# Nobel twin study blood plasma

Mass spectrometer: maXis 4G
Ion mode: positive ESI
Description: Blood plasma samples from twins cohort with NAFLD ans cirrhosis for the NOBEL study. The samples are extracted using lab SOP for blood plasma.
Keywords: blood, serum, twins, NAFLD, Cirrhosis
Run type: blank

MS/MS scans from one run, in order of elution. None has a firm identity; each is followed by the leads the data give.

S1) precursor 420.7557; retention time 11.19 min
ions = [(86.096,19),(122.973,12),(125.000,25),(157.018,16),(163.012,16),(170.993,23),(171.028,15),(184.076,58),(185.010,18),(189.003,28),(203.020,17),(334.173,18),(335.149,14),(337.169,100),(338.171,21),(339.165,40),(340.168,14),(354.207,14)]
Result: Unassigned.

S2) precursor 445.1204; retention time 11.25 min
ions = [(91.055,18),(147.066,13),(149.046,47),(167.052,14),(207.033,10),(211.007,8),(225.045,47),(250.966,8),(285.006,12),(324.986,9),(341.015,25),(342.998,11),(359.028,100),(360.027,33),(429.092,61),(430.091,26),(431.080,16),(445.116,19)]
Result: Reads as siloxane background ion.

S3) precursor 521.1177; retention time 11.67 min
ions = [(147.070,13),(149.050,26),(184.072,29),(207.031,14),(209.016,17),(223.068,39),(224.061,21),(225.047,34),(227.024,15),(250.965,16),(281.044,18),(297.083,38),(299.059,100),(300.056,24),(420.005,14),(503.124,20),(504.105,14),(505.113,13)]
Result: Reads as siloxane background ion. A better scan would help confirm this.

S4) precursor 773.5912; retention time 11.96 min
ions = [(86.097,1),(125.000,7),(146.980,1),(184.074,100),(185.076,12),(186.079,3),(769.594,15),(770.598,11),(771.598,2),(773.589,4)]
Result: Tentative composition C43H83NO8P+.

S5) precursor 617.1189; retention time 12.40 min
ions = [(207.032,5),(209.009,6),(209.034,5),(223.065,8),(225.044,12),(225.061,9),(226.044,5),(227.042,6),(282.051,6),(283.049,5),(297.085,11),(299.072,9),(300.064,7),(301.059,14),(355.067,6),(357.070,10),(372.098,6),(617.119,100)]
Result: Unknown.

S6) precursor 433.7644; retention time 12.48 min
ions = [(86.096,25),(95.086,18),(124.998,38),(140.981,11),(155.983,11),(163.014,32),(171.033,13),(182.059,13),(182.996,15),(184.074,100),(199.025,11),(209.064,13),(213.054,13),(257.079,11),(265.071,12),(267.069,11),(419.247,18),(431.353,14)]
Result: Unassigned.

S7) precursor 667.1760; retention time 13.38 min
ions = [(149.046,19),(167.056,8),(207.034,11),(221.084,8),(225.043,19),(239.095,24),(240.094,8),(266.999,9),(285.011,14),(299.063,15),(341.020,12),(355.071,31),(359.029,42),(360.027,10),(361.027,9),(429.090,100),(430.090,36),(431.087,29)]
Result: Reads as siloxane background ion.

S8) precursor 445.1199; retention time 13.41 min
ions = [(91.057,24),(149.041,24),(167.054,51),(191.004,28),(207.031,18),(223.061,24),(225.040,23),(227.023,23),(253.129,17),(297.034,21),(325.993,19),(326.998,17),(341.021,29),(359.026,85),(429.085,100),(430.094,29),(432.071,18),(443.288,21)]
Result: Reads as siloxane background ion. A better scan would help confirm this.

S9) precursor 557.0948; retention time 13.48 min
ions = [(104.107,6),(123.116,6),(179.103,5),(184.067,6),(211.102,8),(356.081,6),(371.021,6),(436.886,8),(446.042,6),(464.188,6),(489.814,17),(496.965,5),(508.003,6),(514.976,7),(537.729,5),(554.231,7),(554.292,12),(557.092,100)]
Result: Not annotated.

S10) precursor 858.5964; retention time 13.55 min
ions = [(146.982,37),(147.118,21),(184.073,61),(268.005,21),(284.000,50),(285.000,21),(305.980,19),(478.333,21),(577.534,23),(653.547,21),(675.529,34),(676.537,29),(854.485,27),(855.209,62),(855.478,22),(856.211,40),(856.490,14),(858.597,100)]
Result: Tentative composition C48H86NNaO8P+. A better scan would help confirm this.
Annotated peaks: 146.982 C2H5NaO4P+; 676.537 C39H76NNaO4P+; 858.597 precursor

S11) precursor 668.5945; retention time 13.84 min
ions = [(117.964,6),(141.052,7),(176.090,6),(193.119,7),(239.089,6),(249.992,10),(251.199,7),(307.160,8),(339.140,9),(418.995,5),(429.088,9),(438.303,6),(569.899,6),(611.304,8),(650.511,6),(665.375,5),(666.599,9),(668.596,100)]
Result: The ion is C42H79NNaO3+. This ion alone may not settle the call.

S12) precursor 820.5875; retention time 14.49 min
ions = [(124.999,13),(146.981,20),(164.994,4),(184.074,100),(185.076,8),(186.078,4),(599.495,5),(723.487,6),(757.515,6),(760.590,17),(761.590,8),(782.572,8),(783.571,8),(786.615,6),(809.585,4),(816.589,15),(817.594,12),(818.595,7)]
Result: Likely formula C47H82NO8P ([M+H]+, ion C47H83NO8P+).
Annotated peaks: 124.999 C2H6O4P+; 164.994 C4H6O5P+; 757.515 C45H74O7P+ (C2H9NO lost); 782.572 C44H81NO8P+ (C3H2 lost)

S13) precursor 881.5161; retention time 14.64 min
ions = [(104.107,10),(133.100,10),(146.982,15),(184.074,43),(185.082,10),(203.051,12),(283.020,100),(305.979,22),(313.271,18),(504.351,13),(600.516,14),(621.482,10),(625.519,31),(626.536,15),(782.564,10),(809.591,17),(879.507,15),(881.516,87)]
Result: No confident match or formula.

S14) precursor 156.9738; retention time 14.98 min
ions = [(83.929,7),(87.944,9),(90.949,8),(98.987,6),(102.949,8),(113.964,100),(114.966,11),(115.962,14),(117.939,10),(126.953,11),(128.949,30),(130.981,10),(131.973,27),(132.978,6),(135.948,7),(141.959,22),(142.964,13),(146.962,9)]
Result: Reads as inorganic or metal-containing ion.

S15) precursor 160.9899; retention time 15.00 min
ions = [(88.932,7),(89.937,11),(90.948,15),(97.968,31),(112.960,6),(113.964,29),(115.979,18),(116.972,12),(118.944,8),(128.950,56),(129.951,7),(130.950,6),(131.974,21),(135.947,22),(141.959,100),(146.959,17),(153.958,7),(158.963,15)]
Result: Reads as inorganic or metal-containing ion.

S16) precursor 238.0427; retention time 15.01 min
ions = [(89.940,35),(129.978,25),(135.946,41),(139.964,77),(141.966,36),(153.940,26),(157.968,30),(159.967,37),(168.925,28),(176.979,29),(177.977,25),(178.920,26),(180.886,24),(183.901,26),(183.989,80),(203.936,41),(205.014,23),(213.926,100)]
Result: Reads as inorganic or metal-containing ion.
